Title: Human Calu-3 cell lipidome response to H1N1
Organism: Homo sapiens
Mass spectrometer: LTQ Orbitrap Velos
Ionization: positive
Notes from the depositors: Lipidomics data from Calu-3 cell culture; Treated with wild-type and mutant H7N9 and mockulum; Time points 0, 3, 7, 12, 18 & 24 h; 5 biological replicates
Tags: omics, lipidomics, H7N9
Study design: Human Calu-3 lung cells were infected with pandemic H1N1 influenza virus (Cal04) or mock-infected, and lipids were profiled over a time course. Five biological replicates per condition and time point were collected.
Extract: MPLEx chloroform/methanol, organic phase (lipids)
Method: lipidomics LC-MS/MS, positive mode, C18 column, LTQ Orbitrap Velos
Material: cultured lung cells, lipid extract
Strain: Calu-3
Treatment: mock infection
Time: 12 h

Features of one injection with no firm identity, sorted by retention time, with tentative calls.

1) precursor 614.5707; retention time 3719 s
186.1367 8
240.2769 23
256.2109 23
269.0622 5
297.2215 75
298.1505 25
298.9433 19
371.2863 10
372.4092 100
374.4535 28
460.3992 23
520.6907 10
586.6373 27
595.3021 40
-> Ion formula probably C37H76NO5+. A better scan would help confirm this.

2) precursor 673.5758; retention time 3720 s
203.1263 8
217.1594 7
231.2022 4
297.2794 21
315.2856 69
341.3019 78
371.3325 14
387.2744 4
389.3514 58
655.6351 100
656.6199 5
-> Ion formula probably C43H77O5+. Some main peaks are unassigned, so the spectrum may be mixed.

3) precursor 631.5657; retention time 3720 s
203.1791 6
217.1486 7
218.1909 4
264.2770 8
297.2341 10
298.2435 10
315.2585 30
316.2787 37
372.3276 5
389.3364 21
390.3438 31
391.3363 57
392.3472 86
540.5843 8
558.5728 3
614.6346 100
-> The ion is C41H75O4+. A better scan would help confirm this. Some main peaks are unassigned, so the spectrum may be mixed.

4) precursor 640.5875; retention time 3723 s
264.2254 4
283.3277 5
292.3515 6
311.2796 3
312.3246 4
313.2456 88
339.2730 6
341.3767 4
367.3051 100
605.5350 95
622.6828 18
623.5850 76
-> Ion formula probably C39H78NO5+.

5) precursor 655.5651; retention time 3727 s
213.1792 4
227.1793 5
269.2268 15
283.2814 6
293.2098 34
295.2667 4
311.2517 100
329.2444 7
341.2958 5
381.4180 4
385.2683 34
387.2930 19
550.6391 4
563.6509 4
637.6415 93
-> Ion formula probably C43H75O4+. Some main peaks are unassigned, so the spectrum may be mixed.

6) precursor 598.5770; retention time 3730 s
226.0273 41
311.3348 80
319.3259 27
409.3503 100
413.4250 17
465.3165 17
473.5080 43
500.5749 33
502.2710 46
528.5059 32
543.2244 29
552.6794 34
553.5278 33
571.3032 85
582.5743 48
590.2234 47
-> Ion formula probably C37H76NO4+.

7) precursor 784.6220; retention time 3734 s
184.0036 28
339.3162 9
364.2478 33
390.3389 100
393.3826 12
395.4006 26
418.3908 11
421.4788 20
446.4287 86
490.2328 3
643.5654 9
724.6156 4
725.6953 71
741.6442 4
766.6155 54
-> Ion formula probably C45H87NO7P+.

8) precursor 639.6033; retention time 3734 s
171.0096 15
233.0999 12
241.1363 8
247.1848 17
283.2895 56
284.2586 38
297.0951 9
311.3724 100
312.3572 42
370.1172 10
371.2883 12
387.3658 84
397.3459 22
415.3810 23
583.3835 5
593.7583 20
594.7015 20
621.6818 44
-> Ion formula probably C39H79N2O4+. This ion alone may not settle the call. Some main peaks are unassigned, so the spectrum may be mixed.

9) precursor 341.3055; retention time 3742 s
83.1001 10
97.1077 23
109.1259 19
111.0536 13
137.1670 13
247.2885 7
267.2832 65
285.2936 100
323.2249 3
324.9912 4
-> The ion is C21H41O3+. A better scan would help confirm this.

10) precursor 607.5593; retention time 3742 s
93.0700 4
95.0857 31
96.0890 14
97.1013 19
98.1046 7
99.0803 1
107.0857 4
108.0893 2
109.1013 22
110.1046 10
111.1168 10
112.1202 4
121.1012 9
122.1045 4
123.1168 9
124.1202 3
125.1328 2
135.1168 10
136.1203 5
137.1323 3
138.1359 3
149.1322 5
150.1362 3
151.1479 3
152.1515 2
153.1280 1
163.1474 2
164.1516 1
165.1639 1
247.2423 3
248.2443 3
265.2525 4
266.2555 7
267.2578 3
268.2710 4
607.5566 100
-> Fragments with one fitting formula: 163.1474 C12H19+, 151.1479 C11H19+, 149.1322 C11H17+, 137.1323 C10H17+, 135.1168 C10H15+, 125.1328 C9H17+, 123.1168 C9H15+, 121.1012 C9H13+, 111.1168 C8H15+, 109.1013 C8H13+, 107.0857 C8H11+, 97.1013 C7H13+, 95.0857 C7H11+, 93.0700 C7H9+.

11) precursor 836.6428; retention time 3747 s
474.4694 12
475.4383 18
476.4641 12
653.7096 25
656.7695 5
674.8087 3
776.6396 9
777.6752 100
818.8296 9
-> Ion formula probably C49H89NO7P+. What was isolated is the M+2 isotope of that ion.

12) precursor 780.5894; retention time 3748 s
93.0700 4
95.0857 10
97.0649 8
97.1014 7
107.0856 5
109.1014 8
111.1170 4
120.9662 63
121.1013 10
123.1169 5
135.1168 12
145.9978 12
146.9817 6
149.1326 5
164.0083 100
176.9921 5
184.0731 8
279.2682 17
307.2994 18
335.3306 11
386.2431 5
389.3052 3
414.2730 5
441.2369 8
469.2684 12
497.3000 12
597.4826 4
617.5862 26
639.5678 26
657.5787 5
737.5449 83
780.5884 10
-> Losses from the precursor: C2H8NO4P to 639.5678. Fragments with one fitting formula: 135.1168 C10H15+, 121.1013 C9H13+, 109.1014 C8H13+, 97.1014 C7H13+, 97.0649 C6H9O+, 95.0857 C7H11+.

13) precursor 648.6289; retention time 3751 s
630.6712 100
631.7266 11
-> Likely inorganic or metal-containing ion.

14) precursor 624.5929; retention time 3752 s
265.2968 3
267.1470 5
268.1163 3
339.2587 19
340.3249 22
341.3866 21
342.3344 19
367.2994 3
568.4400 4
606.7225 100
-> Ion formula probably C39H78NO4+. Some main peaks are unassigned, so the spectrum may be mixed.

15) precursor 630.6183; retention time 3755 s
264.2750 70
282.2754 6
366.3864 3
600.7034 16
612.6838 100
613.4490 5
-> The ion is C42H80NO2+. A better scan would help confirm this. Some main peaks are unassigned, so the spectrum may be mixed.

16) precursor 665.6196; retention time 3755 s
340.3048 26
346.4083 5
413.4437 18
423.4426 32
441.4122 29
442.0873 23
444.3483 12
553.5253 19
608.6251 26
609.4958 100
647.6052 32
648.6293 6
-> Ion formula probably C41H81N2O4+. This ion alone may not settle the call.
